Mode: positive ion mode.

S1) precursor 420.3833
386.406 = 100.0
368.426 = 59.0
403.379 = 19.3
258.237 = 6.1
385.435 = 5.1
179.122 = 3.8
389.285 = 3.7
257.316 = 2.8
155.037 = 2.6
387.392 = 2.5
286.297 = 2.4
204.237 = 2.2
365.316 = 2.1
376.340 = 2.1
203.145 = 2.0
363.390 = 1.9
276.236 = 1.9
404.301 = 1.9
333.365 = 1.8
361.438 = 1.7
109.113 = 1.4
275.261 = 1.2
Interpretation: Best ion formula, uncertain: C27H50NO2+. Much of the strong signal is not assigned to this ion. Observed at 21.7 min.

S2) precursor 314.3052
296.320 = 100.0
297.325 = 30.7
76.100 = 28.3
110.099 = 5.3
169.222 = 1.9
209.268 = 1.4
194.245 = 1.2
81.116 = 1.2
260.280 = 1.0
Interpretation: Best ion formula, uncertain: C19H40NO2+. Much of the strong signal is not assigned to this ion. Observed at 25.5 min.

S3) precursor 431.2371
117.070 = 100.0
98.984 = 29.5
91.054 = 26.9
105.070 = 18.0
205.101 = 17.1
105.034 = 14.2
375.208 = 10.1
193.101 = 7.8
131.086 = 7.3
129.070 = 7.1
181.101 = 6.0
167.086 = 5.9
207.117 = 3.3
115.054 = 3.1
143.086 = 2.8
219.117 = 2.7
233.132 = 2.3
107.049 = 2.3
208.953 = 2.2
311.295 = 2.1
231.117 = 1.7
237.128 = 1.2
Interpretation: By mass alone: 131.086 C10H11+, 129.070 C10H9+, 117.070 C9H9+, 105.070 C8H9+, 91.054 C7H7+. Commonly read as 91.054 (benzyl or tropylium), though other structures fit. Observed at 25.9 min.

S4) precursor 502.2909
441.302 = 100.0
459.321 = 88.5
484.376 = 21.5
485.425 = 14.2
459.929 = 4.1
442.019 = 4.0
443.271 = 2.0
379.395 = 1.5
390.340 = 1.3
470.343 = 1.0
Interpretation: Composition C23H46NNaO7P+; not identified further. This scan alone may not settle the call. Much of the strong signal is not assigned to this ion. Observed at 22.4 min.

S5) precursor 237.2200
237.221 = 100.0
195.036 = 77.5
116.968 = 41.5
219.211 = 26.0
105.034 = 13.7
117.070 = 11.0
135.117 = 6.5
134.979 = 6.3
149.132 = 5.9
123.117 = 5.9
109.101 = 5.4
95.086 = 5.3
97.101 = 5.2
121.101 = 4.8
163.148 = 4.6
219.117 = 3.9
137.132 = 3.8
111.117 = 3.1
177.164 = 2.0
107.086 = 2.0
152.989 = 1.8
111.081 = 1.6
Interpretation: Composition C16H29O+; not identified further. Observed at 24.6 min.

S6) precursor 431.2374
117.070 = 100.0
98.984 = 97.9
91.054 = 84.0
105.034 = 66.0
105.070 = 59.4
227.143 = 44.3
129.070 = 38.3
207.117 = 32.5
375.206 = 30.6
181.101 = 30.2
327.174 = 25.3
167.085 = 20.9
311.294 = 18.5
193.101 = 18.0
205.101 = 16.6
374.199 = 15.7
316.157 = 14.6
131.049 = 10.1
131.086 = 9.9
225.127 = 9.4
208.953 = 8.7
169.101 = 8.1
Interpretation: By mass alone: 169.101 C13H13+, 131.086 C10H11+, 129.070 C10H9+, 117.070 C9H9+, 105.070 C8H9+, 91.054 C7H7+. Commonly read as 91.054 (benzyl or tropylium), though other structures fit. Observed at 24.7 min.

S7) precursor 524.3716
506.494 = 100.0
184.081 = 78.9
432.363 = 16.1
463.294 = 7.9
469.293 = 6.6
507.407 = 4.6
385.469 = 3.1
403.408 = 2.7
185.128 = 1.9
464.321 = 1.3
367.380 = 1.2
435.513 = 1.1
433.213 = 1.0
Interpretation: Best ion formula, uncertain: C26H55NO7P+. This scan alone may not settle the call. Observed at 24.7 min.

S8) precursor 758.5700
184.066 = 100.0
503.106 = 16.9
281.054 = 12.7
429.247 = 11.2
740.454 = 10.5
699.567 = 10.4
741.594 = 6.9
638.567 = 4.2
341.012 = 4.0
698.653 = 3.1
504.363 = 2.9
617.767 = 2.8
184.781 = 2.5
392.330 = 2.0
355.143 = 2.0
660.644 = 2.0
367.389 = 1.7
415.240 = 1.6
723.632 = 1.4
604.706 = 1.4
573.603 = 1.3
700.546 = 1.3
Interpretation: Formula candidates: C42H81NO8P+ (56% of fragment height). Observed at 26.7 min.

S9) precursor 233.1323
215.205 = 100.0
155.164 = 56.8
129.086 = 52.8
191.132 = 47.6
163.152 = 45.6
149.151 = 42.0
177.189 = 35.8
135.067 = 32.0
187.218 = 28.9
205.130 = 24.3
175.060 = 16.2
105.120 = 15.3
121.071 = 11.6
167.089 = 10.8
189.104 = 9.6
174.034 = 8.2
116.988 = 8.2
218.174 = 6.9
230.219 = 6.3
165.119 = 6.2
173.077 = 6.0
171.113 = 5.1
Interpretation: Composition C18H17+; not identified further. This scan alone may not settle the call. Much of the strong signal is not assigned to this ion. Observed at 26.3 min.

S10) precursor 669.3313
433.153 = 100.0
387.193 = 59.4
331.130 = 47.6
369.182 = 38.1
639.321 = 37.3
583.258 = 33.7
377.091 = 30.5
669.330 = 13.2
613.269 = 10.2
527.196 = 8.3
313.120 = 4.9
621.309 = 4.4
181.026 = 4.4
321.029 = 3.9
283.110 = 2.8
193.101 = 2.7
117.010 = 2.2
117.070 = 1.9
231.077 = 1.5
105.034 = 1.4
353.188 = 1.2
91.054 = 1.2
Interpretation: Precursor loses CH2O to 639.321, C4H8 to 613.269. Observed at 24.6 min.

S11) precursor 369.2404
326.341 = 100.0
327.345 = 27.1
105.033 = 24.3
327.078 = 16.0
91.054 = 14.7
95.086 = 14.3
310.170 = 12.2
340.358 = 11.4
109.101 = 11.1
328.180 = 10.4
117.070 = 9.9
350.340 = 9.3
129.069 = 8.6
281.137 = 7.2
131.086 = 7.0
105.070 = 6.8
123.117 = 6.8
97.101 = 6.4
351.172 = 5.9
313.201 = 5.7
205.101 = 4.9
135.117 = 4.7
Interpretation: By mass alone: 131.086 C10H11+, 129.069 C10H9+, 123.117 C9H15+, 117.070 C9H9+, 109.101 C8H13+, 105.070 C8H9+, 97.101 C7H13+, 95.086 C7H11+, 91.054 C7H7+. Observed at 26.7 min.

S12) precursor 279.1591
149.023 = 100.0 [C8H5O3+]
109.101 = 1.7
95.086 = 1.2
256.267 = 1.1
105.033 = 1.0
Interpretation: C16H23O4+; most likely C16H22O4 as [M+H]+. No structure assigned. Likely class: Benzene and substituted derivatives. Estimated probability 0.99. Observed at 26.4 min.
Possible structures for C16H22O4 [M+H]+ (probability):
  Dibutyl phthalate, CCCCOC(=O)c1ccccc1C(=O)OCCCC: 30%
  Diisobutyl phthalate, CC(C)COC(=O)c1ccccc1C(=O)OCC(C)C: 7%
  MEHP, CCCCC(CC)COC(=O)c1ccccc1C(=O)O: 5%
  something else: 58%

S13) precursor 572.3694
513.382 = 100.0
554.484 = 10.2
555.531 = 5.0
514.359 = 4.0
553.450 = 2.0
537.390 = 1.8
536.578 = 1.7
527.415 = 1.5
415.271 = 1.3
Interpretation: Best ion formula, uncertain: C28H56NNaO7P+. Another ion of the same compound would help confirm this. Observed at 26.5 min.

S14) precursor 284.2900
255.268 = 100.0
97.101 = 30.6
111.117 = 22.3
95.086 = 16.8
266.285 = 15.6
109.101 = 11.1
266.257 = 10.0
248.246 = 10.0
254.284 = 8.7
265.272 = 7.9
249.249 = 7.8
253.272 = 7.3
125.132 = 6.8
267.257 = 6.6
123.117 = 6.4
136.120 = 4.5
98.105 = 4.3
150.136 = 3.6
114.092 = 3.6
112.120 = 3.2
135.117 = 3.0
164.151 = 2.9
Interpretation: No annotation. Observed at 26.6 min.

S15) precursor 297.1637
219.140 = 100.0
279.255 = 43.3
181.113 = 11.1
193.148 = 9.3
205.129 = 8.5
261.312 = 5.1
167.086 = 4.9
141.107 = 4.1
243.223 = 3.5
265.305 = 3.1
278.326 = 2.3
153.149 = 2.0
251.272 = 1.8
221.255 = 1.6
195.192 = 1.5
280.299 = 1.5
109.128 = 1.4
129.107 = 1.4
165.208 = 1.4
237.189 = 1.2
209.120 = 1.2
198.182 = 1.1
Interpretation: Composition C23H21+; not identified further. This scan alone may not settle the call. Much of the strong signal is not assigned to this ion. Observed at 24.8 min.

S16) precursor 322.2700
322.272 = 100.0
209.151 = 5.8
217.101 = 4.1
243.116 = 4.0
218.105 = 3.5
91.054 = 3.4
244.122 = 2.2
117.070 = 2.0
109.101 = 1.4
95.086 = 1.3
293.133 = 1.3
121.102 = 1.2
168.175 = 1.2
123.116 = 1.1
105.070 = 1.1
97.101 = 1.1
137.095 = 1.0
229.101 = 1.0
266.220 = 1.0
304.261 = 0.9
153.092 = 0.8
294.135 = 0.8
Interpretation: Precursor loses H2O to 304.261. By mass alone: 168.175 C11H22N+, 121.102 C9H13+, 117.070 C9H9+, 109.101 C8H13+, 105.070 C8H9+, 97.101 C7H13+, 95.086 C7H11+, 91.054 C7H7+. Commonly read as 91.054 (benzyl or tropylium), though other structures fit. Observed at 23.4 min.

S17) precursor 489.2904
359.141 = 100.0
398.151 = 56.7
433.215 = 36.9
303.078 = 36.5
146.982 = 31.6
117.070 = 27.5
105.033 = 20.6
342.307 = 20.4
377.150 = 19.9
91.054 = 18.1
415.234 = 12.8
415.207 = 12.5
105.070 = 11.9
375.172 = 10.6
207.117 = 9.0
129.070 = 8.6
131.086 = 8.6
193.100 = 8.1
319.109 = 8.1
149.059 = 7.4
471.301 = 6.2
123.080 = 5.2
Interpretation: By mass alone: 131.086 C10H11+, 129.070 C10H9+, 117.070 C9H9+, 105.070 C8H9+, 91.054 C7H7+. Commonly read as 91.054 (benzyl or tropylium), though other structures fit. Observed at 26.3 min.

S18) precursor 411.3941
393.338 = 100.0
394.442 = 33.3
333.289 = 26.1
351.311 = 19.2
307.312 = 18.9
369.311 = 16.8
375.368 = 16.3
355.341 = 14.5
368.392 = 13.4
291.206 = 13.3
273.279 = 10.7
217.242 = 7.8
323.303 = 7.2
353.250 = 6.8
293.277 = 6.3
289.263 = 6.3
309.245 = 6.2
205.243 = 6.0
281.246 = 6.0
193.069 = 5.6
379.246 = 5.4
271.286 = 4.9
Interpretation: Composition C25H51N2O2+; not identified further. Another ion of the same compound would help confirm this. Much of the strong signal is not assigned to this ion. Observed at 25.6 min.

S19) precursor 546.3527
487.351 = 100.0 [C25H53NaO5P+ (CHNO2 lost)]
528.429 = 14.1
529.435 = 13.1
485.246 = 4.4
503.442 = 3.6
488.364 = 3.4
459.295 = 2.6
405.380 = 2.5
527.576 = 2.3
486.507 = 1.8
390.191 = 1.6
511.474 = 1.4
468.423 = 1.3
324.228 = 1.1
501.576 = 1.1
510.461 = 1.0
Interpretation: Tentatively the lipid LPC 18:0 (C26H54NO7P, [M+Na]+). This scan alone may not settle the call. Estimated probability 0.50. Observed at 26.8 min.

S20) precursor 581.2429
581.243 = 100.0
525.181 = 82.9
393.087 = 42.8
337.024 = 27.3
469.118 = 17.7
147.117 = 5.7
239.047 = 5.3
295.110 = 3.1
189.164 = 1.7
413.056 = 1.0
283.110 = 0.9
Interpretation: Precursor loses C4H8 to 525.181. By mass alone: 147.117 C11H15+. Observed at 24.9 min.

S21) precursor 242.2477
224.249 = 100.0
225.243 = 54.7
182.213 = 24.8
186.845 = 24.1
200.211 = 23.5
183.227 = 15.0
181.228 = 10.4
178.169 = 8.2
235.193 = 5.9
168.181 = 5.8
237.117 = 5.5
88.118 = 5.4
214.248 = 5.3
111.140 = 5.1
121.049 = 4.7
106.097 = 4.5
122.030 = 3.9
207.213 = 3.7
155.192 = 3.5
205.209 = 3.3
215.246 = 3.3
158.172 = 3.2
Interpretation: Best ion formula, uncertain: C15H32NO+. Much of the strong signal is not assigned to this ion. Observed at 23.0 min.

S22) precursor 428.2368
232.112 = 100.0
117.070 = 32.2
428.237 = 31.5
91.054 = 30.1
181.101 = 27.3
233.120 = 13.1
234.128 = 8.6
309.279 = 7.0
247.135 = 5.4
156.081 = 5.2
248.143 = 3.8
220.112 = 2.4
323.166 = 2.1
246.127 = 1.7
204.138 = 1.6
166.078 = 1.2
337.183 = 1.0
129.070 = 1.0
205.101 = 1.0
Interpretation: Formula candidates: C32H30N+ (92% of fragment height); C24H34N3O2S+ (95% of fragment height). The first would be C32H29N as [M+H]+. Under C32H30N+: peaks explained: 234.128 C17H16N+, 232.112 C17H14N+, 181.101 C14H13+, 156.081 C11H10N+, 117.070 C9H9+, 91.054 C7H7+. Observed at 26.2 min.

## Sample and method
Organism or sample type: Homo sapiens
MS platform: LTQ Orbitrap Velos
This injection: extract: MPLEx chloroform/methanol, lipid phase; method: lipidomics, positive mode, LC-MS/MS, LTQ Orbitrap Velos; treatment: icMERS-CoV infection; time: 12 h; material: primary human airway epithelial cells
Study: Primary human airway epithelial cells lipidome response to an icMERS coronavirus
